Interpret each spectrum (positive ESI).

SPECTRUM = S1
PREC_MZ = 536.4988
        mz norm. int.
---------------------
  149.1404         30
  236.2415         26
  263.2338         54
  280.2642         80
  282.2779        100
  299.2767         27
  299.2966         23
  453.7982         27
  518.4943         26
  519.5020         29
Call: Composition C34H66NO3+; not identified further. A better scan would help confirm this. Some main peaks are unassigned, so the spectrum may be mixed. Elutes at 9.0 min.

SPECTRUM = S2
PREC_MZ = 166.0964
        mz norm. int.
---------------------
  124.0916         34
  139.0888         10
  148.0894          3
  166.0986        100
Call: Tentative composition C8H12N3O+. A better scan would help confirm this. Elutes at 8.7 min.

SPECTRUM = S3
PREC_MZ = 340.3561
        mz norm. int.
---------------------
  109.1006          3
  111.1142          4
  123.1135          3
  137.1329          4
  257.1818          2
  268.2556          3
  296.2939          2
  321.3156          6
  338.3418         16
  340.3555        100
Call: Tentative composition C22H46NO+. Elutes at 8.6 min.

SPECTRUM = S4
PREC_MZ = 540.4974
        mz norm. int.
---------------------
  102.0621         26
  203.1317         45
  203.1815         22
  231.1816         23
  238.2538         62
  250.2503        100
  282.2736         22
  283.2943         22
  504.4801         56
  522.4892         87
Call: Composition C33H66NO4+; not identified further. Some main peaks are unassigned, so the spectrum may be mixed. Elutes at 9.3 min.

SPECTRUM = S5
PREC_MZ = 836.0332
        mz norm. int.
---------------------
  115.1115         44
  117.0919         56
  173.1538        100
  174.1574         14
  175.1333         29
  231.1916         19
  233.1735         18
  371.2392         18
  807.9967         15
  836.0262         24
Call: Low-mass fragments fit 117.0919 C6H13O2+. Elutes at 9.1 min.

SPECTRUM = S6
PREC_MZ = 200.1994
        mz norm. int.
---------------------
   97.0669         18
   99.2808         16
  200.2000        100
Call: Tentative composition C12H26NO+. A better scan would help confirm this. Elutes at 8.6 min.

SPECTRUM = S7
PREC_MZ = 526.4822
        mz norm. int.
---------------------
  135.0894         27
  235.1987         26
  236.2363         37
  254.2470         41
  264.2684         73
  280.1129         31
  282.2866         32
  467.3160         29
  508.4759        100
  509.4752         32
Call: Composition C32H64NO4+; not identified further. Elutes at 9.0 min.

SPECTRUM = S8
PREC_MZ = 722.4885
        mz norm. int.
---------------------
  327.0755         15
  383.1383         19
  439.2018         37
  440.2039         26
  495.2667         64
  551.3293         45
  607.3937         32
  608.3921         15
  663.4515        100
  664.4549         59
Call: Tentative composition C44H69NO5P+. Confidence 0.58. Elutes at 9.3 min.
Assigned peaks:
327.0755 C18H16O4P+
383.1383 C22H24O4P+
439.2018 C26H32O4P+
495.2667 C30H40O4P+
551.3293 C34H48O4P+
663.4515 C42H64O4P+ loss of C2H5NO

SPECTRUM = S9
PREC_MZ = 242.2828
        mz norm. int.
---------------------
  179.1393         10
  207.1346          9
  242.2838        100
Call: Tentative composition C16H36N+. A better scan would help confirm this. Elutes at 8.8 min.

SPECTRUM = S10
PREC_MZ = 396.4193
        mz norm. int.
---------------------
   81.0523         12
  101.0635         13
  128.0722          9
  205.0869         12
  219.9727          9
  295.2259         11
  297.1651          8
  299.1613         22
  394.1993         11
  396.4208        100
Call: Tentative composition C26H54NO+. A better scan would help confirm this. Elutes at 9.4 min.

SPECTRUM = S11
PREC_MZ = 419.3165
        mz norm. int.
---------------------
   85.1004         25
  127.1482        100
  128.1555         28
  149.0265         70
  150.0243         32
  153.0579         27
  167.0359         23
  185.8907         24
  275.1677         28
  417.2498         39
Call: Tentative composition C26H43O4+. Some main peaks are unassigned, so the spectrum may be mixed. Elutes at 8.8 min.

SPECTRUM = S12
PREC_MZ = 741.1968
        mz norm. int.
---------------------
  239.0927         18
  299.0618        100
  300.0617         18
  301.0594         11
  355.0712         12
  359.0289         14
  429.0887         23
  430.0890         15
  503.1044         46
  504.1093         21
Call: Likely siloxane background ion. Confidence 0.95. Elutes at 9.1 min.

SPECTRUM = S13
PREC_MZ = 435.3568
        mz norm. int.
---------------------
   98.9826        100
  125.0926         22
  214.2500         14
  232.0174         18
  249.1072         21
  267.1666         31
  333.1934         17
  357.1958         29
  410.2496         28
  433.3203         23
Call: Composition C24H52O4P+; not identified further. A better scan would help confirm this. Some main peaks are unassigned, so the spectrum may be mixed. Elutes at 8.7 min.

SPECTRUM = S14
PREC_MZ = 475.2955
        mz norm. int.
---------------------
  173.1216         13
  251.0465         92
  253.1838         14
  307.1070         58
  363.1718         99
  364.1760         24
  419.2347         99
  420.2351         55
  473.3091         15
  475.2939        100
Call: [M+H]+ of C28H43O4P; best candidate, uncertain: bis(2,4-ditert-butylphenyl) hydrogen phosphate, CC(C)(C)c1ccc(OP(=O)(O)Oc2ccc(C(C)(C)C)cc2C(C)(C)C)c(C(C)(C)C)c1. Confidence 0.52. Elutes at 9.1 min.
Assigned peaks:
251.0465 C12H12O4P+
307.1070 C16H20O4P+
363.1718 C20H28O4P+
419.2347 C24H36O4P+ loss of C4H8
475.2939 C28H44O4P+ (precursor)
Structure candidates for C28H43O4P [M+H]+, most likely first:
bis(2,4-ditert-butylphenyl) hydrogen phosphate, CC(C)(C)c1ccc(OP(=O)(O)Oc2ccc(C(C)(C)C)cc2C(C)(C)C)c(C(C)(C)C)c1 (0.52)
bis(3,5-ditert-butylphenyl) hydrogen phosphate, CC(C)(C)c1cc(OP(=O)(O)Oc2cc(C(C)(C)C)cc(C(C)(C)C)c2)cc(C(C)(C)C)c1 (0.04)
none of these (0.44)

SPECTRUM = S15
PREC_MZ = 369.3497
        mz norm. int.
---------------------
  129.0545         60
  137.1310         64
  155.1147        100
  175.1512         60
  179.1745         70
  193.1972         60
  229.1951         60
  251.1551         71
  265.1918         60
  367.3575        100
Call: Tentative composition C27H45+. A better scan would help confirm this. Some main peaks are unassigned, so the spectrum may be mixed. Elutes at 9.1 min.

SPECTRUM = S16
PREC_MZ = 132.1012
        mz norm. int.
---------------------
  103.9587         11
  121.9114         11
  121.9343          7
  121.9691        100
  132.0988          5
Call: Composition C6H14NO2+; not identified further. A better scan would help confirm this. Some main peaks are unassigned, so the spectrum may be mixed. Elutes at 8.9 min.

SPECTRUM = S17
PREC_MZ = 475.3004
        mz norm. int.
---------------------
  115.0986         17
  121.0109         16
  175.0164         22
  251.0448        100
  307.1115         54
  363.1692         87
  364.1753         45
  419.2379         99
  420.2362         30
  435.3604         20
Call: Tentative composition C28H44O4P+. Elutes at 9.1 min.

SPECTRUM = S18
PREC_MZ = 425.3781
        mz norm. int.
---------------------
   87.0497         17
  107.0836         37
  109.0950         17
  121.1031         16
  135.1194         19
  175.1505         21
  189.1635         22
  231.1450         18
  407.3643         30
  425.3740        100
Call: Tentative composition C30H49O+. Elutes at 8.8 min.

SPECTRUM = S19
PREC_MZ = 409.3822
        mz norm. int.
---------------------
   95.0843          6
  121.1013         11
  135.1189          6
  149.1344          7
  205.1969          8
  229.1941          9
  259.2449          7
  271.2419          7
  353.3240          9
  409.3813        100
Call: Tentative composition C30H49+. Elutes at 9.2 min.

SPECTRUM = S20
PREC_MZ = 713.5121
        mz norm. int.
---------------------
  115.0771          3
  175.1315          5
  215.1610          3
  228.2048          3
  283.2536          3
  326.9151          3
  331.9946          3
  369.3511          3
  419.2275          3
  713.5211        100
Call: Tentative composition C38H74NaO10+. This ion alone may not settle the call. Elutes at 9.1 min.

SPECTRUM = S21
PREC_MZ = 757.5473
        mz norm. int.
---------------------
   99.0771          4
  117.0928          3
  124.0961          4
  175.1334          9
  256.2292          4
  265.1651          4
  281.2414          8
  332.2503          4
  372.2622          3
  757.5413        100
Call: Tentative composition C40H78NaO11+. This ion alone may not settle the call. Elutes at 9.1 min.

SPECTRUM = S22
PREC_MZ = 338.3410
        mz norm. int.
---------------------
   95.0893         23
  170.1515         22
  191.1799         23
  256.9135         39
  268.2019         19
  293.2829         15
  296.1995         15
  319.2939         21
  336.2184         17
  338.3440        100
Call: Composition C22H44NO+; not identified further. A better scan would help confirm this. Some main peaks are unassigned, so the spectrum may be mixed. Elutes at 9.3 min.

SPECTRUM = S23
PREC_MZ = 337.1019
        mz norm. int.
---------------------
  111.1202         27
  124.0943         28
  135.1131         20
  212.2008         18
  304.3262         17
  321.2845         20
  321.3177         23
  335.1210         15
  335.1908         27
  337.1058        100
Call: Tentative composition C18H18NaO5+. A better scan would help confirm this. Some main peaks are unassigned, so the spectrum may be mixed. Elutes at 8.6 min.

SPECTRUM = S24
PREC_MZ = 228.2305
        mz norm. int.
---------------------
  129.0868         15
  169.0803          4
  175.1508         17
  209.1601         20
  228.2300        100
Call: Tentative composition C14H30NO+. A better scan would help confirm this. Elutes at 9.0 min.

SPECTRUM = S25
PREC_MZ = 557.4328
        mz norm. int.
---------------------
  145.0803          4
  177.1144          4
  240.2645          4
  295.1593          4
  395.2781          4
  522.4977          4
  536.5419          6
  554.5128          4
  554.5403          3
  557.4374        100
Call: Tentative composition C30H62NaO7+. This ion alone may not settle the call. Elutes at 8.6 min.

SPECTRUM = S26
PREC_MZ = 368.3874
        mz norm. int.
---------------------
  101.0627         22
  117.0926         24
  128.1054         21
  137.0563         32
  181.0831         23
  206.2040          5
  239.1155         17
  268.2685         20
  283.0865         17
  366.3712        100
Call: Composition C24H50NO+; not identified further. Elutes at 8.9 min.

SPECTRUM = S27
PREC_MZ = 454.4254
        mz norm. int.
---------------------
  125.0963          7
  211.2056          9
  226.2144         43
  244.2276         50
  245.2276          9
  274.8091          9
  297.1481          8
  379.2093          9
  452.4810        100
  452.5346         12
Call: Tentative composition C28H56NO3+. A better scan would help confirm this. Elutes at 9.2 min.

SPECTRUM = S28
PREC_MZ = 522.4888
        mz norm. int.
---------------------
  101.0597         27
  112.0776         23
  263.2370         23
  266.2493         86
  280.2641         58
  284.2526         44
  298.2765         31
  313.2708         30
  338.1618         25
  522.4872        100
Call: Composition C33H64NO3+; not identified further. A better scan would help confirm this. Elutes at 8.7 min.

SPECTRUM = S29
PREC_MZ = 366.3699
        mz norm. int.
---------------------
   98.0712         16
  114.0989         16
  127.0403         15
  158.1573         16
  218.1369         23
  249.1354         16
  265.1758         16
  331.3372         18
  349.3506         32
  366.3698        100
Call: Tentative composition C24H48NO+. A better scan would help confirm this. Elutes at 9.0 min.

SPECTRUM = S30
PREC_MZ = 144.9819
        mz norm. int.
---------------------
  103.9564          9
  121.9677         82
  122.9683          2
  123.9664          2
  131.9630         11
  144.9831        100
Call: Tentative composition C5H2N2NaS+. A better scan would help confirm this. Elutes at 9.1 min.

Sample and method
Species: Homo sapiens
MS platform: maXis
Study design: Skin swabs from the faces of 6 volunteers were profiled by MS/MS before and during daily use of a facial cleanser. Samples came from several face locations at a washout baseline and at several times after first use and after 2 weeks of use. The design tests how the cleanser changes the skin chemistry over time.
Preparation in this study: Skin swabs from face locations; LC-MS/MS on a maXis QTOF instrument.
Material: facial skin swab
Time: day 14, 4 hours after use
Treatment: Colgate facial cleanser
Study: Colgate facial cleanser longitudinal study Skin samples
